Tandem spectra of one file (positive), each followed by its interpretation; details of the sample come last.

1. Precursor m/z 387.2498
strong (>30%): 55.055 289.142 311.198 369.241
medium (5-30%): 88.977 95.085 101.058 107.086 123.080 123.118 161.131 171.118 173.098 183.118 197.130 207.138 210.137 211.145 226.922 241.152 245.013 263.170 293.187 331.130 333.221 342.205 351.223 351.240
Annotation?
Best ion formula, uncertain: C22H36NaO4+. Confidence 0.66.
Assigned peaks: 369.241 = C22H34NaO3+ (loss of H2O); 289.142 = C15H22NaO4+ (loss of C7H14); 207.138 = C13H19O2+ (loss of C9H17NaO2); 171.118 = C13H15+; 161.131 = C12H17+; 123.080 = C8H11O+; 107.086 = C8H11+; 95.085 = C7H11+; 55.055 = C4H7+

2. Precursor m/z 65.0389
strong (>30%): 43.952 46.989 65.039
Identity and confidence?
Best ion formula, uncertain: C5H5+. May be an in-source fragment.

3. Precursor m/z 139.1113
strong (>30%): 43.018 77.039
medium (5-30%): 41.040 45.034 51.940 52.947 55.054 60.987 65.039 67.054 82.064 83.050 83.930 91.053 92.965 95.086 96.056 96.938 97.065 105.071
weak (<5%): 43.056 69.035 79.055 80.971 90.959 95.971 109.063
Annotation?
Likely formula C9H14O ([M+H]+, ion C9H15O+). Confidence 0.84.
Assigned peaks: 97.065 = C6H9O+ (loss of C3H6); 95.086 = C7H11+ (loss of C2H4O); 91.053 = C7H7+ (loss of C2H8O); 83.050 = C5H7O+ (loss of C4H8); 77.039 = C6H5+ (loss of C3H10O); 67.054 = C5H7+ (loss of C4H8O); 65.039 = C5H5+ (loss of C4H10O); 55.054 = C4H7+ (loss of C5H8O); 45.034 = C2H5O+ (loss of C7H10); 43.018 = C2H3O+ (loss of C7H12)

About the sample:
Species: Homo sapiens
Acquired on: 6545 Q-TOF LC/MS
Study: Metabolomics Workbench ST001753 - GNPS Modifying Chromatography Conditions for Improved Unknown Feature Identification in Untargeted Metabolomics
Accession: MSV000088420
